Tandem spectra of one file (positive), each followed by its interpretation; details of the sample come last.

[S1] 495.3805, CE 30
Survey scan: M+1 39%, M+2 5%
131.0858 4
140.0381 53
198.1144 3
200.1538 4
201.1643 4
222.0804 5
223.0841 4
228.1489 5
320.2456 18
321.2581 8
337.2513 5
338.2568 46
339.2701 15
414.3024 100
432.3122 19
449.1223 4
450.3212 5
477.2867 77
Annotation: Ion formula probably C28H51N2O5+. Likely class: Steroids and steroid derivatives. A better scan would help confirm this. (p = 0.73). RT 369 s.
Fragment ions: 450.3212 C26H44NO5+ (C2H7N lost) | 432.3122 C26H42NO4+ (C2H9NO lost) | 414.3024 C26H40NO3+ (C2H11NO2 lost) | 338.2568 C19H34N2O3+• | 320.2456 C19H32N2O2+• | 131.0858 C10H11+

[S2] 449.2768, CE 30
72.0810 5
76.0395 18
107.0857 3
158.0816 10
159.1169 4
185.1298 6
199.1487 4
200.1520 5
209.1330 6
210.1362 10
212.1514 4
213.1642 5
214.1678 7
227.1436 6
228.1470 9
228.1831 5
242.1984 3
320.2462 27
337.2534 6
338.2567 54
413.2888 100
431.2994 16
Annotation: By mass alone: 158.0816 C7H12NO3+, 76.0395 C2H6NO2+. The spectrum may be mixed. RT 380 s.

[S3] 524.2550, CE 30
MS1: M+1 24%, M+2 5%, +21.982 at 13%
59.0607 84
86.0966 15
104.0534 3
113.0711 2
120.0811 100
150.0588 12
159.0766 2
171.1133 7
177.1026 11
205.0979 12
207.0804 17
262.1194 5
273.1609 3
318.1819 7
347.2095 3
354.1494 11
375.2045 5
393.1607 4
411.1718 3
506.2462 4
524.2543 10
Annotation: C24H38N5O6S+; most likely C24H37N5O6S as [M+H]+. No structure assigned. (p = 0.77). RT 387 s.
Fragment ions: 524.2543 C24H38N5O6S+ (precursor) | 375.2045 C19H27N4O4+ | 354.1494 C16H24N3O4S+ | 318.1819 C17H24N3O3+ | 262.1194 C13H16N3O3+ | 205.0979 C11H13N2O2+ | 177.1026 C10H13N2O+ | 171.1133 C8H15N2O2+ | 150.0588 C5H12NO2S+ | 120.0811 C8H10N+ | 86.0966 C5H12N+ | 59.0607 C2H7N2+
Candidates for C24H37N5O6S [M+H]+, with the chance of each: CSCCC(NC(=O)C(CC(C)C)NC(=O)CNC(=O)CNC(=O)C(N)Cc1ccccc1)C(=O)O: 0.23 | CSCCC(NC(=O)C(CC(C)C)NC(=O)CNC(=O)C(N)Cc1ccccc1)C(=O)NCC(=O)O: 0.09 | CSCCC(NC(=O)CNC(=O)C(CC(C)C)NC(=O)CNC(=O)C(N)Cc1ccccc1)C(=O)O (in silico): 0.09 | other: 0.59

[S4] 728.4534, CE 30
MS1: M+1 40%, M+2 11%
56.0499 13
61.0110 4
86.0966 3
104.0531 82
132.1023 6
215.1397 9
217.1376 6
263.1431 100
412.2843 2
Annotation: Tentative formulas, best first: C37H66N3O9S+, score 0.09. By mass alone: 132.1023 C6H14NO2+, 56.0499 C3H6N+. RT 387 s.

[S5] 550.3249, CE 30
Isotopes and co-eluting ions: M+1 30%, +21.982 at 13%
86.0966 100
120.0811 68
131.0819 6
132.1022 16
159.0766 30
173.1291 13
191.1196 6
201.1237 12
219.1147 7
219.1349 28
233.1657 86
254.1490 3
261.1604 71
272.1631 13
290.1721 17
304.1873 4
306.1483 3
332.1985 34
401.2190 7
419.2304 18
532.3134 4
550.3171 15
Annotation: Ion formula probably C27H44N5O7+. (p = 0.80). RT 393 s.
Fragment ions: 532.3134 C27H42N5O6+ (H2O lost) | 419.2304 C21H31N4O5+ | 401.2190 C21H29N4O4+ | 332.1985 C18H26N3O3+ | 290.1721 C12H24N3O5+ | 261.1604 C15H21N2O2+ | 233.1657 C14H21N2O+ | 219.1349 C9H19N2O4+ | 201.1237 C9H17N2O3+ | 173.1291 C8H17N2O2+ | 159.0766 C6H11N2O3+ | 132.1022 C6H14NO2+ | 131.0819 C5H11N2O2+ | 120.0811 C8H10N+ | 86.0966 C5H12N+

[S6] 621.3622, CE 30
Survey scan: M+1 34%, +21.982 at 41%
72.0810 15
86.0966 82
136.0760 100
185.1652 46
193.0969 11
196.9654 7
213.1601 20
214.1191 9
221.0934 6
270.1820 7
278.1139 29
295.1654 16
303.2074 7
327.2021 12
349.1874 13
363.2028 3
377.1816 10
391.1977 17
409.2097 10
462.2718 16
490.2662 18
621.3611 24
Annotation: Ion formula probably C30H49N6O8+. (p = 0.88). RT 394 s.
Fragment ions: 621.3611 C30H49N6O8+ (precursor) | 490.2662 C24H36N5O6+ | 462.2718 C23H36N5O5+ | 409.2097 C19H29N4O6+ | 391.1977 C19H27N4O5+ | 327.2021 C14H31O8+ | 303.2074 C18H27N2O2+ | 295.1654 C15H23N2O4+ | 278.1139 C13H16N3O4+ | 270.1820 C13H24N3O3+ | 221.0934 C11H13N2O3+ | 214.1191 C9H16N3O3+ | 213.1601 C11H21N2O2+ | 193.0969 C10H13N2O2+ | 185.1652 C10H21N2O+ | 136.0760 C8H10NO+ | 86.0966 C5H12N+ | 72.0810 C4H10N+

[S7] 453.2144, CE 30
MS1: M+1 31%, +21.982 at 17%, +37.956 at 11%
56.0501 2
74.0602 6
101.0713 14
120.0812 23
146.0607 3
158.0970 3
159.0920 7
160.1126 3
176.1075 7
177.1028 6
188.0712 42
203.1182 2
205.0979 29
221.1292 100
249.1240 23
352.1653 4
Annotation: Likely CC(O)C(N)C(=O)NC(Cc1ccccc1)C(=O)NC(Cc1c[nH]c2ccccc12)C(=O)O or a close isomer (C24H28N4O5, [M+H]+). Likely class: Polypeptides. (p = 0.74). RT 397 s.
Fragment ions: 249.1240 C13H17N2O3+ | 221.1292 C12H17N2O2+ | 205.0979 C11H13N2O2+ | 188.0712 C11H10NO2+ | 177.1028 C10H13N2O+ | 176.1075 C11H14NO+ | 159.0920 C10H11N2+ | 120.0812 C8H10N+ | 101.0713 C4H9N2O+ | 74.0602 C3H8NO+
Candidates for C24H28N4O5 [M+H]+, with the chance of each: CC(O)C(N)C(=O)NC(Cc1ccccc1)C(=O)NC(Cc1c[nH]c2ccccc12)C(=O)O: 0.74 | other: 0.26

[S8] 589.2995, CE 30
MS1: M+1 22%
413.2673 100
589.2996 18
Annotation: C30H46NaO10+; most likely C30H46O10 as [M+Na]+. No structure assigned. Likely class: Steroids and steroid derivatives. Another ion of the same compound would help confirm this. (p = 0.89). RT 397 s.
Fragment ions: 589.2996 C30H46NaO10+ (precursor) | 413.2673 C24H38NaO4+

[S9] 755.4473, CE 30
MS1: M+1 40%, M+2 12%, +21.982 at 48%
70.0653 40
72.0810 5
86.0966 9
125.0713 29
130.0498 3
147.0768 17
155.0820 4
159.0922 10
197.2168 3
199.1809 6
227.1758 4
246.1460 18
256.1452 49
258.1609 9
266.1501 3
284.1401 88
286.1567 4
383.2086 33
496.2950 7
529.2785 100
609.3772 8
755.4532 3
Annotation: By mass alone: 159.0922 C10H11N2+, 147.0768 C5H11N2O3+, 125.0713 C6H9N2O+, 86.0966 C5H12N+, 72.0810 C4H10N+, 70.0653 C4H8N+. Possible markers: 70.0653 (proline immonium). RT 400 s.

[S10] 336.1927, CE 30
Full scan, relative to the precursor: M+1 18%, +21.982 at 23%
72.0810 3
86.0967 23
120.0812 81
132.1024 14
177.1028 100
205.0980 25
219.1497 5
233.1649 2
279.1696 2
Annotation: C17H26N3O4+; most likely C17H25N3O4 as [M+H]+. No structure assigned. (p = 1.00). RT 401 s.
Fragment ions: 219.1497 C13H19N2O+ | 205.0980 C11H13N2O2+ | 177.1028 C10H13N2O+ | 132.1024 C6H14NO2+ | 120.0812 C8H10N+ | 86.0967 C5H12N+
Candidates for C17H25N3O4 [M+H]+, with the chance of each: Gly-Phe-Leu, CC(C)CC(NC(=O)C(Cc1ccccc1)NC(=O)CN)C(=O)O: 0.20 | Gly-Phe-Ile, CCC(C)C(NC(=O)C(Cc1ccccc1)NC(=O)CN)C(=O)O: 0.06 | Phe-Gly-Leu, CC(C)CC(NC(=O)CNC(=O)C(N)Cc1ccccc1)C(=O)O: 0.03 | other: 0.71

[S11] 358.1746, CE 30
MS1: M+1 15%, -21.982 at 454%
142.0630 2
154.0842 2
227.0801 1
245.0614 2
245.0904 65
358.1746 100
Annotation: Ion formula probably C17H25N3NaO4+. (p = 0.89). RT 402 s.
Fragment ions: 358.1746 C17H25N3NaO4+ (precursor) | 245.0904 C11H14N2NaO3+
Candidates for C17H25N3O4 [M+Na]+, with the chance of each: Leu-Gly-Phe, CC(C)CC(N)C(=O)NCC(=O)NC(Cc1ccccc1)C(=O)O: 0.11 | Leu-Phe-Gly, CC(C)CC(N)C(=O)NC(Cc1ccccc1)C(=O)NCC(=O)O: 0.08 | Ile-Phe-Gly, CCC(C)C(N)C(=O)NC(Cc1ccccc1)C(=O)NCC(=O)O: 0.04 | other: 0.77

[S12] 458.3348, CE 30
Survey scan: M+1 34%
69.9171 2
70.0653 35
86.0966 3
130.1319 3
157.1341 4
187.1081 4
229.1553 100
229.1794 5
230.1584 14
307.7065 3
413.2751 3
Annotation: Ion formula probably C22H44N5O5+. (p = 0.61). RT 403 s.
Fragment ions: 229.1553 C11H21N2O3+ | 157.1341 C8H17N2O+ | 70.0653 C4H8N+

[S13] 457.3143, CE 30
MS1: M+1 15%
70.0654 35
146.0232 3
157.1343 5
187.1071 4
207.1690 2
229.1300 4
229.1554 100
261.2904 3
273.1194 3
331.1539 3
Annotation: By mass alone: 70.0654 C4H8N+. Possible markers: 70.0654 (proline immonium). RT 404 s.

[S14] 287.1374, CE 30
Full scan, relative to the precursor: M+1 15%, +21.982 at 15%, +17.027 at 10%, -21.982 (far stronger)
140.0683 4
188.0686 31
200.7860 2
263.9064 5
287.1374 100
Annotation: Ion formula probably C14H20N2NaO3+. (p = 0.59). RT 407 s.
Fragment ions: 287.1374 C14H20N2NaO3+ (precursor) | 188.0686 C9H11NNaO2+ (C5H9NO lost) | 140.0683 C5H11NNaO2+
Candidates for C14H20N2O3 [M+Na]+, with the chance of each: Phenylalanylvaline, CC(C)C(NC(=O)C(N)Cc1ccccc1)C(=O)O: 0.23 | other: 0.77

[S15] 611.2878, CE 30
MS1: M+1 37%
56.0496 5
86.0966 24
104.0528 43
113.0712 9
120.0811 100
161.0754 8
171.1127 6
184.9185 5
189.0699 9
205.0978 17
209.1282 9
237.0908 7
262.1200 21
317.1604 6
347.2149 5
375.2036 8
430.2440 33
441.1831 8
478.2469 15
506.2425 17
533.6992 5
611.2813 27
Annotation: By mass alone: 120.0811 C8H10N+, 113.0712 C5H9N2O+, 86.0966 C5H12N+, 56.0496 C3H6N+. Possible markers: 120.0811 (phenylalanine immonium), 86.0966 (leucine or isoleucine immonium). RT 413 s.

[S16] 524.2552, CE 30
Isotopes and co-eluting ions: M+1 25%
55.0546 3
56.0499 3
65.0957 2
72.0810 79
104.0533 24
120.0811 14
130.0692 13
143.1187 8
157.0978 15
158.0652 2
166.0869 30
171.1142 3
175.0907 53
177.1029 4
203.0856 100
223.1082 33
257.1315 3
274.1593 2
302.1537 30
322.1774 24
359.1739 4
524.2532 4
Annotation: C24H38N5O6S+; most likely C24H37N5O6S as [M+H]+. No structure assigned. Likely class: Polypeptides. A better scan would help confirm this. (p = 0.92). RT 414 s.
Fragment ions: 524.2532 C24H38N5O6S+ (precursor) | 322.1774 C16H24N3O4+ | 223.1082 C11H15N2O3+ | 177.1029 C10H13N2O+ | 175.0907 C7H15N2OS+ | 166.0869 C9H12NO2+ | 157.0978 C7H13N2O2+ | 143.1187 C7H15N2O+ | 130.0692 C6H12NS+ | 120.0811 C8H10N+ | 104.0533 C4H10NS+ | 72.0810 C4H10N+

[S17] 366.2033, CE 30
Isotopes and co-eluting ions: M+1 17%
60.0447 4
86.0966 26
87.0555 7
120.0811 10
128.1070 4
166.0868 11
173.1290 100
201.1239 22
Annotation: [M+H]+ of C18H27N3O5; a weak lead is Ser-Leu-Phe, CC(C)CC(NC(=O)C(N)CO)C(=O)NC(Cc1ccccc1)C(=O)O or something close to it. Likely class: Polypeptides. (p = 0.53). RT 415 s.
Fragment ions: 201.1239 C9H17N2O3+ | 173.1290 C8H17N2O2+ | 166.0868 C9H12NO2+ | 120.0811 C8H10N+ | 87.0555 C3H7N2O+ | 86.0966 C5H12N+ | 60.0447 C2H6NO+
Candidates for C18H27N3O5 [M+H]+, with the chance of each: Ser-Leu-Phe, CC(C)CC(NC(=O)C(N)CO)C(=O)NC(Cc1ccccc1)C(=O)O: 0.26 | Ser-Ile-Phe, CCC(C)C(NC(=O)C(N)CO)C(=O)NC(Cc1ccccc1)C(=O)O: 0.07 | other: 0.67

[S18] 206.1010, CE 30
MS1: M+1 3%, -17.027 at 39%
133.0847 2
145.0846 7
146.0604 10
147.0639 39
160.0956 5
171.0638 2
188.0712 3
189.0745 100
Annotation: Ion formula C11H13N2O2+; adduct and structure open. The selected precursor is its M+1 isotope peak. RT 419 s.

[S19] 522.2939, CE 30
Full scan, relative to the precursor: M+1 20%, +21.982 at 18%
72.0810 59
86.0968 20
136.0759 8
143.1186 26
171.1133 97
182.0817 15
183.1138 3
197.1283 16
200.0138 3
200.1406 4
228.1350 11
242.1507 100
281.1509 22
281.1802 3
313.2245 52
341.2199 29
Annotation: Ion formula probably C25H40N5O7+. (p = 0.55). RT 421 s.
Fragment ions: 341.2199 C16H29N4O4+ | 313.2245 C15H29N4O3+ | 281.1509 C14H21N2O4+ | 242.1507 C11H20N3O3+ | 228.1350 C10H18N3O3+ | 197.1283 C10H17N2O2+ | 182.0817 C9H12NO3+ | 171.1133 C8H15N2O2+ | 143.1186 C7H15N2O+ | 136.0759 C8H10NO+ | 86.0968 C5H12N+ | 72.0810 C4H10N+

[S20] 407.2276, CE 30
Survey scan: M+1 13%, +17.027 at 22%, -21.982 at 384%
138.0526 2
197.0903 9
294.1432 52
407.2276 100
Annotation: Ion formula probably C18H32N4NaO5+. (p = 0.81). RT 422 s.
Fragment ions: 407.2276 C18H32N4NaO5+ (precursor) | 294.1432 C12H21N3NaO4+ | 197.0903 C7H14N2NaO3+

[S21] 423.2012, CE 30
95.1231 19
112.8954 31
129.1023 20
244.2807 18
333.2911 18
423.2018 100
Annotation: Ion formula C18H32KN4O5+; adduct and structure open. Another ion of the same compound would help confirm this. RT 423 s.

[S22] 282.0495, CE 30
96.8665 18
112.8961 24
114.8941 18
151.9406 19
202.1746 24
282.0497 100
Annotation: Reads as inorganic or metal-containing ion. (p = 0.65). RT 424 s.

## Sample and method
Organism: Homo sapiens
MS platform: Thermo Q Exactive Plus Orbitrap
Material: jejunum lumen supernatant
Time: time point 3
Method: HILIC, positive mode
Sample: factor: Time point 3
Dataset: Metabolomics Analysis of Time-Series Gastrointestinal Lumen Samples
